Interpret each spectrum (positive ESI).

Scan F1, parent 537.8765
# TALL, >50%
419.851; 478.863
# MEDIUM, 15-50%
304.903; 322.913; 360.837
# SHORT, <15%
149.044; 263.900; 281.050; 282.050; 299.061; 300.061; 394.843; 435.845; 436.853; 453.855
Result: Reads as inorganic or metal-containing ion. Retention 18.7 min.

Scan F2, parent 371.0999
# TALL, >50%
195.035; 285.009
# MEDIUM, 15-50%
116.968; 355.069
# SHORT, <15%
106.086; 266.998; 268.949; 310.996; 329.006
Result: Reads as siloxane background ion. Retention 18.7 min.

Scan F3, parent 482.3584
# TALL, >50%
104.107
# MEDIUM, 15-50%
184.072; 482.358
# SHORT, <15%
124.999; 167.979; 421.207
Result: Ion formula probably C24H53NO6P+. This spectrum alone may not be enough to confirm it. Retention 18.7 min.
Annotated peaks: m/z 104.107 C5H14NO+ | m/z 124.999 C2H6O4P+ | m/z 184.072 C5H15NO4P+ | m/z 482.358 precursor

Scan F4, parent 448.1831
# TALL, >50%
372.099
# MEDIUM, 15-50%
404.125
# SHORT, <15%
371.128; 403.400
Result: Ranked ion formulas (unconfirmed): C25H26N3O5+ 0.09. Retention 18.8 min.

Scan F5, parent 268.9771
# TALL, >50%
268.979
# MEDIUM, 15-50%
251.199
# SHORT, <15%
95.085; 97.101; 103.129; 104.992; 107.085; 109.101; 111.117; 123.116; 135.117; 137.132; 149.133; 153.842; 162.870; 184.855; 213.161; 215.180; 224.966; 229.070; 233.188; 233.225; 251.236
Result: Unassigned. Retention 18.9 min.

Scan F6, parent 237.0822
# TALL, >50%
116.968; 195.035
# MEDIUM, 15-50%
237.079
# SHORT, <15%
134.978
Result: Likely calcium adduct ion: CaC8H21O3S+. Retention 19.0 min.

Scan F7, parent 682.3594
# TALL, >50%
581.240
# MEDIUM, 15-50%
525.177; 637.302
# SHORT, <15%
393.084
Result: Precursor loses C2H7N to 637.302. Ranked ion formulas (unconfirmed): C31H56NO15+ 0.65. If C31H56NO15+: main product ions: 637.302 C29H49O15+, 581.240 C25H41O15+, 525.177 C21H33O15+, 393.084 C11H21O15+. Retention 19.1 min.

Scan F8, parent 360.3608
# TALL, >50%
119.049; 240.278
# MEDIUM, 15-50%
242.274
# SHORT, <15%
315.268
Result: Composition C25H46N+; not identified further. A better scan would help confirm this. Some main peaks are unassigned, so the spectrum may be mixed. Retention 19.2 min.

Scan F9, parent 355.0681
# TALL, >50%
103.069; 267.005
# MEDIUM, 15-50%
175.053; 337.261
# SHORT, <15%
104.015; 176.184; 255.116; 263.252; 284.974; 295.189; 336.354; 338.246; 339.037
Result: Reads as siloxane background ion. A better scan would help confirm this. Retention 19.4 min.

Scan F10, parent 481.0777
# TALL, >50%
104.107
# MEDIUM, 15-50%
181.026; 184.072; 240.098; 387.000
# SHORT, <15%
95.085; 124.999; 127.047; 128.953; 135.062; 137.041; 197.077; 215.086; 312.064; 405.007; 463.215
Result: By mass alone: 104.107 C5H14NO+, 95.085 C7H11+. Retention 19.4 min.

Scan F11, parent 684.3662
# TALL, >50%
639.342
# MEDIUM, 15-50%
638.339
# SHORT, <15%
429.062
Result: Reads as siloxane background ion. A better scan would help confirm this. Retention 19.5 min.

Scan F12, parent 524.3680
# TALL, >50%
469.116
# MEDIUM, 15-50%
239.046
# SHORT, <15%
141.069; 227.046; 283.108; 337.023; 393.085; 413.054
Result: Composition C26H55NO7P+; not identified further. Some main peaks are unassigned, so the spectrum may be mixed. Retention 19.8 min.

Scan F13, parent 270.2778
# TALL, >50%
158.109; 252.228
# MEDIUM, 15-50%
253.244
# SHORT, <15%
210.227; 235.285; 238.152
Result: Ion formula probably C17H36NO+. Some main peaks are unassigned, so the spectrum may be mixed. Retention 20.0 min.

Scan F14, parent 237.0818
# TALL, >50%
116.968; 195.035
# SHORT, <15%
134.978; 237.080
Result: Likely calcium adduct ion: CaC8H21O3S+. Retention 20.1 min.

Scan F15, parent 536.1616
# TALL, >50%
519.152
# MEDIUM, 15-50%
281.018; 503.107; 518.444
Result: Reads as siloxane background ion. A better scan would help confirm this. Retention 20.2 min.

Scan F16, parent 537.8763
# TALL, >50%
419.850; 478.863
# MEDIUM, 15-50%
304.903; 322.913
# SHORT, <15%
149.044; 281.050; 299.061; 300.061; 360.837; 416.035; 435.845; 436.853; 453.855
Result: Reads as inorganic or metal-containing ion. Retention 20.2 min.

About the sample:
Organism or sample type: Mus musculus
Mass spectrometer: LTQ Orbitrap Velos Pro
Run details: method: lipidomics LC-MS/MS positive mode, LTQ Orbitrap Velos Pro; material: lung; time: 2 days
Study: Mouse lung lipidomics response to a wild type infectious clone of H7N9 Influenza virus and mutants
Tags: omics, lipidomics, H7N9
Accession: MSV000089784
